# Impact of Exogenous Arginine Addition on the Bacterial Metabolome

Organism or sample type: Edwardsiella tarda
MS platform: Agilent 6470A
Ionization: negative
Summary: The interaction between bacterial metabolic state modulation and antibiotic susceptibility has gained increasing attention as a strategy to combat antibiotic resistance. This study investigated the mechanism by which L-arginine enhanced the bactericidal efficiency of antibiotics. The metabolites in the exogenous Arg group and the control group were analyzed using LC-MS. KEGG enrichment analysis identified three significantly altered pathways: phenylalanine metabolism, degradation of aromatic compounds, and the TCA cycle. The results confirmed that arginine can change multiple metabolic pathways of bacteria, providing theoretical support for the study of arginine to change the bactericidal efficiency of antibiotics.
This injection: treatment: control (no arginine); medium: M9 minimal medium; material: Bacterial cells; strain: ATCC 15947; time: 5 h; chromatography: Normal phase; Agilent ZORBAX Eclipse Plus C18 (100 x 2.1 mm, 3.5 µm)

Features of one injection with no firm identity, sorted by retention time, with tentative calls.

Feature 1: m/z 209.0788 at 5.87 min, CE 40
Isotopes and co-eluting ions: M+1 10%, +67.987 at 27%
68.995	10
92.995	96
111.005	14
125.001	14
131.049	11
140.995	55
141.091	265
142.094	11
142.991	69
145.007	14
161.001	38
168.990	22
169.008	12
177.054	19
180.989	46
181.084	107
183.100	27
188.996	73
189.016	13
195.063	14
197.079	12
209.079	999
Ion C9H14NaO4-, likely [M+Na-2H]- of C9H16O4; structure open. This ion alone may not settle the call.
Annotated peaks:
  92.995 C3H2NaO2- (C6H12O2 lost)
  111.005 C3H4NaO3- (C6H10O lost)
  131.049 C9H7O- (H7NaO3 lost)
  141.091 C8H13O2- (CHNaO2 lost)
  181.084 C8H14NaO3- (CO lost)
  195.063 C8H12NaO4- (CH2 lost)
  209.079 C9H14NaO4- (precursor)

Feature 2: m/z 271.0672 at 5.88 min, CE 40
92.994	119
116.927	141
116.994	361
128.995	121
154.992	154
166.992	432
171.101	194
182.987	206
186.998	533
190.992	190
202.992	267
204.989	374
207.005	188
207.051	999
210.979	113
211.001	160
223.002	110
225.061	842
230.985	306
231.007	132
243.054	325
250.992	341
Mass differences fit CH2O2 to 225.061, CH2O2 + H2O to 207.051. Formula candidates: C9H11N4O6- (score 0.18, explains 30%). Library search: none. The spectrum may be mixed.

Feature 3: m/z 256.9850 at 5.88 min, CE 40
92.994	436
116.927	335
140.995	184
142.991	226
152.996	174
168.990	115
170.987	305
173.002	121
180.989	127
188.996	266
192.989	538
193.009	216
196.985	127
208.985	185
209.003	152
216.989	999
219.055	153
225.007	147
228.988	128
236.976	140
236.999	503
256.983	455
No formula scored well. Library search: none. The spectrum may be mixed.

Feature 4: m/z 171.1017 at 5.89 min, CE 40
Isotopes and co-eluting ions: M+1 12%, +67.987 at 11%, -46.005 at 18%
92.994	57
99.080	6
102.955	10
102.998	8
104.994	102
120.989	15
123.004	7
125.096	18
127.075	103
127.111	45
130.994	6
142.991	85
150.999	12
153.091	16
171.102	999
Best ion formula, uncertain: C9H15O3-.

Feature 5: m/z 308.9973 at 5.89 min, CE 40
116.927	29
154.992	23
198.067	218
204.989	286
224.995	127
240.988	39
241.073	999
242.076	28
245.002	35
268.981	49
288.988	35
Best ion formula, uncertain: C12H3F6O3-. This scan alone may not settle the call. Some main peaks are unassigned, so the spectrum may be mixed. The spectrum may be mixed.

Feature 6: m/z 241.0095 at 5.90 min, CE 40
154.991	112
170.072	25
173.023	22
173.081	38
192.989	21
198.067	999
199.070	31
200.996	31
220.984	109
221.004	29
Composition C6H4F7O2-; not identified further. This scan alone may not settle the call. The spectrum may be mixed.

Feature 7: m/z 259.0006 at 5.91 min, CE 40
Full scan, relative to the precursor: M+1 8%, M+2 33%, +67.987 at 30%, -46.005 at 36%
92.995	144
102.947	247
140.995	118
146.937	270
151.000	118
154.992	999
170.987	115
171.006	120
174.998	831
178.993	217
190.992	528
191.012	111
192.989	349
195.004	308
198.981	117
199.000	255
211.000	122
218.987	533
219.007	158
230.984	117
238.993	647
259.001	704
Mass differences fit HF to 238.993. No formula scored well. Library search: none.

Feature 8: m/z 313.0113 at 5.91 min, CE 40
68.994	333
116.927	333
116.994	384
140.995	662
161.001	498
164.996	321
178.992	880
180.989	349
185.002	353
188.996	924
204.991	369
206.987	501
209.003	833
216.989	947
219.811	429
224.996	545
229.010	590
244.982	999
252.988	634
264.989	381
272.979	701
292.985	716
Reads as metal adduct ion. The spectrum may be mixed.

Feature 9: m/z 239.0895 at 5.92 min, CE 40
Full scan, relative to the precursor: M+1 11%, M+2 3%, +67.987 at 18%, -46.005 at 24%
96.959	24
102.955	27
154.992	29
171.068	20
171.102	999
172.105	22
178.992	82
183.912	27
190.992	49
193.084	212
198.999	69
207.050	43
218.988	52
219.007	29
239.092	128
Best ion formula, uncertain: C10H16NaO5-. This ion alone may not settle the call.
Annotated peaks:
  171.102 C9H15O3- (CHNaO2 lost)
  193.084 C9H14NaO3- (CH2O2 lost)

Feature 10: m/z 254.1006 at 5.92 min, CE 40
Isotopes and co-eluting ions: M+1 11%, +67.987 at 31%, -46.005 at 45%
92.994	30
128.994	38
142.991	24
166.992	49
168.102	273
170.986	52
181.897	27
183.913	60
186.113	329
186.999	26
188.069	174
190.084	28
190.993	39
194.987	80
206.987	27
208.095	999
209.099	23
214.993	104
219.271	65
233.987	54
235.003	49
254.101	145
Best ion formula, uncertain: C10H17NNaO5-. This ion alone may not settle the call.
Annotated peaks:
  168.102 C9H14NO2- (CH3NaO3 lost)
  186.113 C9H16NO3- (CHNaO2 lost)
  208.095 C9H15NNaO3- (CH2O2 lost)
  254.101 C10H17NNaO5- (precursor)

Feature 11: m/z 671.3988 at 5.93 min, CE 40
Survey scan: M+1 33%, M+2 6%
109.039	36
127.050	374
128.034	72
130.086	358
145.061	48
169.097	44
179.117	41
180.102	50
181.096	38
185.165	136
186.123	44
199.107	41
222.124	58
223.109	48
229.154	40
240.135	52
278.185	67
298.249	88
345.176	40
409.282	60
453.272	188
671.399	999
No formula scored well. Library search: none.

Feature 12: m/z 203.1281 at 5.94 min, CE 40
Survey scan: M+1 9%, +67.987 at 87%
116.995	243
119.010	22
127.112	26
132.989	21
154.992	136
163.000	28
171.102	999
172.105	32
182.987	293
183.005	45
Ion C10H19O4-, likely [M-H]- of C10H20O4; structure open.
Annotated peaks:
  171.102 C9H15O3- (CH4O lost)

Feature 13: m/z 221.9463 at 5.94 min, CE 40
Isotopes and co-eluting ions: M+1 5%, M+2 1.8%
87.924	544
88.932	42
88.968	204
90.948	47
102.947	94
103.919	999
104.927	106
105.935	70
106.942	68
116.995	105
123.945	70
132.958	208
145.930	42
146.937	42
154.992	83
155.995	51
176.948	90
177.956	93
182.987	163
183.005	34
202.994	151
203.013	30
Reads as inorganic or metal-containing ion.

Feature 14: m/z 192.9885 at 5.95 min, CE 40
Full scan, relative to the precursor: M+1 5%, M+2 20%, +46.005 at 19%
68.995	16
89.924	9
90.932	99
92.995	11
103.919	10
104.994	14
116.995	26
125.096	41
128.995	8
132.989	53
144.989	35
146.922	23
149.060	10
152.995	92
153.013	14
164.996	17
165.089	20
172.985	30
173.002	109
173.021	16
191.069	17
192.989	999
Best ion formula, uncertain: C5F7-. This ion alone may not settle the call.

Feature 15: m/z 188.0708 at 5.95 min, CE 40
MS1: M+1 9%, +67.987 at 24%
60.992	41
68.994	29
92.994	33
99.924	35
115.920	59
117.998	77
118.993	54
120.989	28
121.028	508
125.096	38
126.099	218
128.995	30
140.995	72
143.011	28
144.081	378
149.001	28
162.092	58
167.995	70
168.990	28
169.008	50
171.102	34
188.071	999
Best ion formula, uncertain: C11H10NO2-.
Annotated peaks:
  121.028 C7H5O2- (C4H5N lost)
  144.081 C10H10N- (CO2 lost)
  188.071 C11H10NO2- (precursor)

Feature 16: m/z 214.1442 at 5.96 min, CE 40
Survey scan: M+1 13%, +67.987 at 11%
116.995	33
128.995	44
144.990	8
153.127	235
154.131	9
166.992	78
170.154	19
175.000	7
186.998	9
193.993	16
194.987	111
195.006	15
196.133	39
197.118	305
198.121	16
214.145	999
Best ion formula, uncertain: C11H20NO3-.
Annotated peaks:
  153.127 C10H17O- (CH3NO2 lost)
  170.154 C10H20NO- (CO2 lost)
  196.133 C11H18NO2- (H2O lost)
  197.118 C11H17O3- (NH3 lost)
  214.145 C11H20NO3- (precursor)

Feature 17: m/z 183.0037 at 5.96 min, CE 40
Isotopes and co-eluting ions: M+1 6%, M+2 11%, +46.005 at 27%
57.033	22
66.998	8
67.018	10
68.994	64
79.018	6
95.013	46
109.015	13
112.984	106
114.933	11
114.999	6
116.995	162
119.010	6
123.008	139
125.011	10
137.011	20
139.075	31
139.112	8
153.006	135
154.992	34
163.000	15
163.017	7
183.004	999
Composition C6H3N2O5-; not identified further.

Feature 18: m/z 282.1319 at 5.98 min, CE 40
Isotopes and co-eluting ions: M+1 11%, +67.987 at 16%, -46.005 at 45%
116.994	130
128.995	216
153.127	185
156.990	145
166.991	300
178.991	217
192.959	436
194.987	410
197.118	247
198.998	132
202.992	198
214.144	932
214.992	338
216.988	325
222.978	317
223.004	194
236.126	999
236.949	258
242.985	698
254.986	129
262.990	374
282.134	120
Best ion formula, uncertain: C12H21NNaO5-. This ion alone may not settle the call. Some main peaks are unassigned, so the spectrum may be mixed.

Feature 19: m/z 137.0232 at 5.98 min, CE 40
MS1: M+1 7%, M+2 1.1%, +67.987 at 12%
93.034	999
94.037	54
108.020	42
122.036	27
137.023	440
[M-H]- of C7H6O3; best candidate, uncertain: Salicylic acid, O=C(O)c1ccccc1O.
Annotated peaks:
  93.034 C6H5O- (CO2 lost)
  137.023 C7H5O3- (precursor)
Ranked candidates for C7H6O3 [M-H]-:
  Salicylic acid, O=C(O)c1ccccc1O, p=0.52
  4-Hydroxybenzoic acid, O=C(O)c1ccc(O)cc1, p=0.18
  O=C(O)C1=CC(=CO)C=C1, p=0.05
  not listed, p=0.25

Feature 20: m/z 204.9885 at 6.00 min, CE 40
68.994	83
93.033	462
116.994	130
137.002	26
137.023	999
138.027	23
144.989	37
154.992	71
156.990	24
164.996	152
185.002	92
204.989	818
Best ion formula, uncertain: C6F7-. This ion alone may not settle the call. Some main peaks are unassigned, so the spectrum may be mixed. The spectrum may be mixed.

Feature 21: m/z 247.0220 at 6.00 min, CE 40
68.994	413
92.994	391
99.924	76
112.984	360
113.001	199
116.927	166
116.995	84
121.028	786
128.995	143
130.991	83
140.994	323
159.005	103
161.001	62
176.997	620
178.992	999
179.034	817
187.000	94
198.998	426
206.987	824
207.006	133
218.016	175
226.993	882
Best ion formula, uncertain: C10H6F3O4-. The spectrum may be mixed.

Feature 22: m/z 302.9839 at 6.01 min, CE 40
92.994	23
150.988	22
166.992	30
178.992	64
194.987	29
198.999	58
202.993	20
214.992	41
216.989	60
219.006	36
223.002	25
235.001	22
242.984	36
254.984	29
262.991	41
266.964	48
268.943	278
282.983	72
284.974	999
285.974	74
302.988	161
Reads as inorganic or metal-containing ion. The spectrum may be mixed.
